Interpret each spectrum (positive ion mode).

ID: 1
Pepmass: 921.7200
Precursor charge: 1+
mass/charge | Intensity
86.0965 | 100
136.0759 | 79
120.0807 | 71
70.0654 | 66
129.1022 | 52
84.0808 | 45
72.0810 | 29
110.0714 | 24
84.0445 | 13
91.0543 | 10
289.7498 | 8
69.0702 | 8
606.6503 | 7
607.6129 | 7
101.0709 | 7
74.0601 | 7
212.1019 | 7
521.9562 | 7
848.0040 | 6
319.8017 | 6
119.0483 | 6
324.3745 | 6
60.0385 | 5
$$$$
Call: By mass alone: 136.0759 C8H10NO+, 129.1022 C6H13N2O+, 120.0807 C8H10N+, 110.0714 C5H8N3+, 101.0709 C4H9N2O+, 91.0543 C7H7+, 86.0965 C5H12N+, 84.0808 C5H10N+, 84.0445 C4H6NO+, 74.0601 C3H8NO+, 72.0810 C4H10N+, 70.0654 C4H8N+, 69.0702 C5H9+. Often a marker: 136.0759 (tyrosine immonium), 120.0807 (phenylalanine immonium), 110.0714 (histidine immonium); isomers are possible. It comes off at 4.4 min.

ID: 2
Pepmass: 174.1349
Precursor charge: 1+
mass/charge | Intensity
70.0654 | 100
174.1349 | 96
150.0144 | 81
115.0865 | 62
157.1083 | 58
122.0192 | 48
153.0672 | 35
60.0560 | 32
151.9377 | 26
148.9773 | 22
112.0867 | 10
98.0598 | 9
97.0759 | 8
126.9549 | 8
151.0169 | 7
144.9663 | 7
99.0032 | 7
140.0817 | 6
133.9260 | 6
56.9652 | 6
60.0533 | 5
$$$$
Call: Ion C6H16N5O+, likely [M+H]+ of C6H15N5O; structure open. It comes off at 2.4 min.
Ranked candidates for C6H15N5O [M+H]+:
- 2-amino-5-carbamimidamidopentanimidic acid, N=C(N)NCCCC(N)C(N)=O (39%)
- 2-amino-5-(hydrazinylmethylideneamino)pentanamide, NNC=NCCCC(N)C(N)=O (6%)
- 2-amino-4-(diaminomethylideneamino)-N-methylbutanamide, CNC(=O)C(N)CCN=C(N)N (4%)
- other (51%)
Assigned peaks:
- m/z 70.0654 C4H8N+
- m/z 97.0759 C5H9N2+
- m/z 112.0867 C5H10N3+
- m/z 115.0865 C5H11N2O+
- m/z 157.1083 C6H13N4O+
- m/z 174.1349 precursor

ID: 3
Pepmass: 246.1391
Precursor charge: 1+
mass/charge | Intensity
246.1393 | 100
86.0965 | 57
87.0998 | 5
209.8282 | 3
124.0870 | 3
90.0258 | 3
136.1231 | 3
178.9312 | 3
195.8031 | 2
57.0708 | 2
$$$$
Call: By mass alone: 124.0870 C6H10N3+. It comes off at 1.9 min.

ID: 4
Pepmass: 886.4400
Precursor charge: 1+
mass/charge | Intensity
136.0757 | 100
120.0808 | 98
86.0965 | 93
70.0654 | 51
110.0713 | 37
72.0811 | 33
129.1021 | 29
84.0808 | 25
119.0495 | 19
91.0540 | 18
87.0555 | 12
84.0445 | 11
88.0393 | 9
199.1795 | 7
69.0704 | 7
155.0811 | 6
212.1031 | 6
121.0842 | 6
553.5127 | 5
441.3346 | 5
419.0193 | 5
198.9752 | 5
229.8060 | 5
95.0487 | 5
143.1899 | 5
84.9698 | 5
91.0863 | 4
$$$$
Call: By mass alone: 136.0757 C8H10NO+, 129.1021 C6H13N2O+, 120.0808 C8H10N+, 110.0713 C5H8N3+, 91.0540 C7H7+, 88.0393 C3H6NO2+, 87.0555 C3H7N2O+, 86.0965 C5H12N+, 84.0808 C5H10N+, 84.0445 C4H6NO+, 72.0811 C4H10N+, 70.0654 C4H8N+, 69.0704 C5H9+. Often a marker: 136.0757 (tyrosine immonium), 120.0808 (phenylalanine immonium), 110.0713 (histidine immonium); isomers are possible. It comes off at 4.4 min.

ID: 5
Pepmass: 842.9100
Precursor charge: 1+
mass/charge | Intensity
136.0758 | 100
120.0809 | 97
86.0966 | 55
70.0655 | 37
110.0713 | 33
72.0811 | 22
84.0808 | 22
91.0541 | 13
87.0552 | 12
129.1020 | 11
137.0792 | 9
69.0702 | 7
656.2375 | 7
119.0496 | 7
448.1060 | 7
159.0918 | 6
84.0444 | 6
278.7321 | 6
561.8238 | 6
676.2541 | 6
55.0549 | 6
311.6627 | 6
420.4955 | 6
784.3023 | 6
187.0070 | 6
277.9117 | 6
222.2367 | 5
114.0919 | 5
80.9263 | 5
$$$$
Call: By mass alone: 159.0918 C10H11N2+, 136.0758 C8H10NO+, 129.1020 C6H13N2O+, 120.0809 C8H10N+, 110.0713 C5H8N3+, 91.0541 C7H7+, 87.0552 C3H7N2O+, 86.0966 C5H12N+, 84.0808 C5H10N+, 84.0444 C4H6NO+, 72.0811 C4H10N+, 70.0655 C4H8N+, 69.0702 C5H9+, 55.0549 C4H7+. Often a marker: 136.0758 (tyrosine immonium), 120.0809 (phenylalanine immonium), 110.0713 (histidine immonium); isomers are possible. It comes off at 4.7 min.

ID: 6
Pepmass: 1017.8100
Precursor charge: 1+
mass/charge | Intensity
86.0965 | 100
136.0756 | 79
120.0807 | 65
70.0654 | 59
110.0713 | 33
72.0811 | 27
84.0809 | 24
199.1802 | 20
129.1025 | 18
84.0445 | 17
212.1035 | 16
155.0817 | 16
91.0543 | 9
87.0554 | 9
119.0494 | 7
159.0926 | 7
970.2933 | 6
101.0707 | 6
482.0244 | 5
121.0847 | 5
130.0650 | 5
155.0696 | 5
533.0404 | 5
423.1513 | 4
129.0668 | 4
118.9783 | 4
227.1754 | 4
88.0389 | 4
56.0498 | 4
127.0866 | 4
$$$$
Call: By mass alone: 155.0817 C7H11N2O2+, 136.0756 C8H10NO+, 129.1025 C6H13N2O+, 120.0807 C8H10N+, 110.0713 C5H8N3+, 101.0707 C4H9N2O+, 91.0543 C7H7+, 87.0554 C3H7N2O+, 86.0965 C5H12N+, 84.0809 C5H10N+, 84.0445 C4H6NO+, 72.0811 C4H10N+, 70.0654 C4H8N+. Often a marker: 136.0756 (tyrosine immonium), 120.0807 (phenylalanine immonium), 110.0713 (histidine immonium); isomers are possible. It comes off at 4.5 min.

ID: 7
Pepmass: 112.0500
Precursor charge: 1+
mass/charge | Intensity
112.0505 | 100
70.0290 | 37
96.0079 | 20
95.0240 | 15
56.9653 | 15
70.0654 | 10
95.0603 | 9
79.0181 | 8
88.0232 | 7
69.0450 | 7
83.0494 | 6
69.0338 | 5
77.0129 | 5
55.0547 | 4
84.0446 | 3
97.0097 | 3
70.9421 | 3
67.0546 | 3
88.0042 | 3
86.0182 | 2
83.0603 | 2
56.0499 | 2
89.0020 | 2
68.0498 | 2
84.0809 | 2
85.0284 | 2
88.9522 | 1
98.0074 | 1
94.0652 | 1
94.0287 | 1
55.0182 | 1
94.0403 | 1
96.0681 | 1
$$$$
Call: Ion C4H6N3O+, likely [M+H]+ of C4H5N3O; structure open. It comes off at 0.3 min.

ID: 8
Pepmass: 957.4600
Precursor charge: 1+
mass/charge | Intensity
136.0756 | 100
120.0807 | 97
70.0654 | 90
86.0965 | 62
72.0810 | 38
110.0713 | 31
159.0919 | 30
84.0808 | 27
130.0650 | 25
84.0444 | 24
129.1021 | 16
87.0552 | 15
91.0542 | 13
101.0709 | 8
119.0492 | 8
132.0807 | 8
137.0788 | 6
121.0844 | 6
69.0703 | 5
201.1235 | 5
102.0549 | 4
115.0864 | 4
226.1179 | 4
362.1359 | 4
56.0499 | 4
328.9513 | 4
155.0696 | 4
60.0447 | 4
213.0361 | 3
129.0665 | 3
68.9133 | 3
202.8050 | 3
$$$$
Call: Ion formula probably C51H61N10O9+. It comes off at 4.7 min.
Assigned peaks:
- m/z 69.0703 C5H9+
- m/z 70.0654 C4H8N+
- m/z 72.0810 C4H10N+
- m/z 84.0444 C4H6NO+
- m/z 84.0808 C5H10N+
- m/z 86.0965 C5H12N+
- m/z 87.0552 C3H7N2O+
- m/z 91.0542 C7H7+
- m/z 101.0709 C4H9N2O+
- m/z 102.0549 C4H8NO2+
- m/z 110.0713 C5H8N3+
- m/z 115.0864 C5H11N2O+
- m/z 119.0492 C8H7O+
- m/z 120.0807 C8H10N+
- m/z 129.1021 C6H13N2O+
- m/z 130.0650 C9H8N+
- m/z 132.0807 C9H10N+
- m/z 136.0756 C8H10NO+
- m/z 159.0919 C10H11N2+
- m/z 201.1235 C9H17N2O3+
- m/z 226.1179 C10H16N3O3+

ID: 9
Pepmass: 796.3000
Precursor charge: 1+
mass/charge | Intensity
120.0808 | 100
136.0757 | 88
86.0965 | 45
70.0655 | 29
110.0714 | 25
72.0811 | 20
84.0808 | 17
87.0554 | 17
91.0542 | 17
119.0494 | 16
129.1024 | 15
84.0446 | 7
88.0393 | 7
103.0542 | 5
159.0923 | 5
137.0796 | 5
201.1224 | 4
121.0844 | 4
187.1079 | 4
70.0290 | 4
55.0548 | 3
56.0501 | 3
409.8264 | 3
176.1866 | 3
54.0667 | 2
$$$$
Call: By mass alone: 136.0757 C8H10NO+, 129.1024 C6H13N2O+, 120.0808 C8H10N+, 110.0714 C5H8N3+, 103.0542 C8H7+, 91.0542 C7H7+, 88.0393 C3H6NO2+, 87.0554 C3H7N2O+, 86.0965 C5H12N+, 84.0808 C5H10N+, 84.0446 C4H6NO+, 72.0811 C4H10N+, 70.0655 C4H8N+. Often a marker: 136.0757 (tyrosine immonium), 120.0808 (phenylalanine immonium), 110.0714 (histidine immonium); isomers are possible. It comes off at 4.4 min.

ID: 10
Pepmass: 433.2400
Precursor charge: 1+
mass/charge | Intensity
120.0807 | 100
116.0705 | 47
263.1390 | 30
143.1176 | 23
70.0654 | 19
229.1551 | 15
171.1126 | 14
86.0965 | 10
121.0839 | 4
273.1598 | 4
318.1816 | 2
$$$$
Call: By mass alone: 120.0807 C8H10N+, 116.0705 C5H10NO2+, 86.0965 C5H12N+, 70.0654 C4H8N+. Often a marker: 120.0807 (phenylalanine immonium), 70.0654 (proline immonium); isomers are possible. It comes off at 3.2 min.

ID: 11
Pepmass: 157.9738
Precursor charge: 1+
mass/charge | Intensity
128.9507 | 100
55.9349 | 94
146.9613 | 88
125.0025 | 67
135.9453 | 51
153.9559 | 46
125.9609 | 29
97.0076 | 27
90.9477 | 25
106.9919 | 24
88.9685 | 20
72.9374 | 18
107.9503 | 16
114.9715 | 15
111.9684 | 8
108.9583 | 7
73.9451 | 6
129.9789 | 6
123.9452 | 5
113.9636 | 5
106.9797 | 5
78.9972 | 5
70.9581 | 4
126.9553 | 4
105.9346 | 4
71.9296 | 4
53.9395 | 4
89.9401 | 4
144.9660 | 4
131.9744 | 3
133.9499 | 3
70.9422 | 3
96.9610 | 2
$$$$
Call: Reads as inorganic or metal-containing ion. It comes off at 0.2 min.

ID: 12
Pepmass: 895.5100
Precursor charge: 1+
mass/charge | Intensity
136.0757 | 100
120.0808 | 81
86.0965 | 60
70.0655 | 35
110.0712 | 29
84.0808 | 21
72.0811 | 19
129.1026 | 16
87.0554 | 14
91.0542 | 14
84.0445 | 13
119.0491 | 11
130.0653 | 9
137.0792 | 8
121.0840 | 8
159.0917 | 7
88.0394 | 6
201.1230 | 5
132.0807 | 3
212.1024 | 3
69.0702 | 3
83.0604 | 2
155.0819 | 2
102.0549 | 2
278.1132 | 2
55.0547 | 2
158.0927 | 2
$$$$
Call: By mass alone: 159.0917 C10H11N2+, 136.0757 C8H10NO+, 130.0653 C9H8N+, 129.1026 C6H13N2O+, 120.0808 C8H10N+, 110.0712 C5H8N3+, 91.0542 C7H7+, 88.0394 C3H6NO2+, 87.0554 C3H7N2O+, 86.0965 C5H12N+, 84.0808 C5H10N+, 84.0445 C4H6NO+, 72.0811 C4H10N+, 70.0655 C4H8N+. Often a marker: 136.0757 (tyrosine immonium), 120.0808 (phenylalanine immonium), 110.0712 (histidine immonium); isomers are possible. It comes off at 4.3 min.

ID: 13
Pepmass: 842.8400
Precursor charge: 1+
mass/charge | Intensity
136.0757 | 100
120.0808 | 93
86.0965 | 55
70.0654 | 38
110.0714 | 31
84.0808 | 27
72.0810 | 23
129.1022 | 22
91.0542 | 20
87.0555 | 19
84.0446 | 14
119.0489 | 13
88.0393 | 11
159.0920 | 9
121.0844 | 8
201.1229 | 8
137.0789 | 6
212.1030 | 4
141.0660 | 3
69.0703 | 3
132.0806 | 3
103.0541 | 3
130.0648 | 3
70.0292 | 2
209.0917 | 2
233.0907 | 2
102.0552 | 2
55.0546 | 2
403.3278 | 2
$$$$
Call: By mass alone: 159.0920 C10H11N2+, 136.0757 C8H10NO+, 129.1022 C6H13N2O+, 120.0808 C8H10N+, 110.0714 C5H8N3+, 91.0542 C7H7+, 88.0393 C3H6NO2+, 87.0555 C3H7N2O+, 86.0965 C5H12N+, 84.0808 C5H10N+, 84.0446 C4H6NO+, 72.0810 C4H10N+, 70.0654 C4H8N+. Often a marker: 136.0757 (tyrosine immonium), 120.0808 (phenylalanine immonium), 110.0714 (histidine immonium); isomers are possible. It comes off at 4.3 min.

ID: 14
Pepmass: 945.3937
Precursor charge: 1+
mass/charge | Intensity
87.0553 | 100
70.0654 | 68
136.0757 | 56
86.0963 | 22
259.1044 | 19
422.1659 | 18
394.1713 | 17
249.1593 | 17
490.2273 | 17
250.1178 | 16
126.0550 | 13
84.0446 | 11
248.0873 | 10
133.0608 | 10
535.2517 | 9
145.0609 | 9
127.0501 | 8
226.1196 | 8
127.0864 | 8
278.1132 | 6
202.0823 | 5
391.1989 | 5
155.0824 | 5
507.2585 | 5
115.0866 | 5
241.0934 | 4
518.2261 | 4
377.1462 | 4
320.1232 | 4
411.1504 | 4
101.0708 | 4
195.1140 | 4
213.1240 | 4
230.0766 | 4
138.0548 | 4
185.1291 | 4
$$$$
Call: By mass alone: 145.0609 C5H9N2O3+, 136.0757 C8H10NO+, 127.0864 C6H11N2O+, 127.0501 C5H7N2O2+, 126.0550 C6H8NO2+, 87.0553 C3H7N2O+, 86.0963 C5H12N+, 84.0446 C4H6NO+, 70.0654 C4H8N+. Often a marker: 136.0757 (tyrosine immonium), 86.0963 (leucine or isoleucine immonium), 70.0654 (proline immonium); isomers are possible. It comes off at 2.6 min.

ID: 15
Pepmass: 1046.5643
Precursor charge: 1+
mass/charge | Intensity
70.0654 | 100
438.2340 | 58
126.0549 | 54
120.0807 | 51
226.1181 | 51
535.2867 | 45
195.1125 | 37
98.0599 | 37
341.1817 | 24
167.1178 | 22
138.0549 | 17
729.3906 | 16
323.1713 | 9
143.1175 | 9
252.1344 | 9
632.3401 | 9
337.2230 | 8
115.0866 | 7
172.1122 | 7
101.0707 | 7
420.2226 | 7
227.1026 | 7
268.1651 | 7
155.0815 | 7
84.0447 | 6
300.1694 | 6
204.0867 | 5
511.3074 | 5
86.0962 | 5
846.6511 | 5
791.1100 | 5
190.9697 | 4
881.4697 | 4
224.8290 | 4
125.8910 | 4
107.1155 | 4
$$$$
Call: By mass alone: 172.1122 C12H14N+, 167.1178 C9H15N2O+, 155.0815 C7H11N2O2+, 138.0549 C7H8NO2+, 126.0549 C6H8NO2+, 120.0807 C8H10N+, 115.0866 C5H11N2O+, 101.0707 C4H9N2O+, 98.0599 C5H8NO+, 84.0447 C4H6NO+, 70.0654 C4H8N+. Often a marker: 120.0807 (phenylalanine immonium), 70.0654 (proline immonium); isomers are possible. It comes off at 3.3 min.

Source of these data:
Organism: Homo sapiens
Mass spectrometer: Q Exactive
Study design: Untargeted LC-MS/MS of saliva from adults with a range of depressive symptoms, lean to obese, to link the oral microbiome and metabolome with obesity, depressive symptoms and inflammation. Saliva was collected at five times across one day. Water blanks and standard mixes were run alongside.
Preparation in this study: Saliva dried, resuspended in 80% methanol-20% water, diluted 5x, injected in 50% MeOH; C18 reverse-phase UHPLC, Thermo Q Exactive, positive ESI, data-dependent MS/MS.
Time: 10:00 h
Material: saliva
Extract: 80% methanol
Study: SEED - Saliva Dataset
Repository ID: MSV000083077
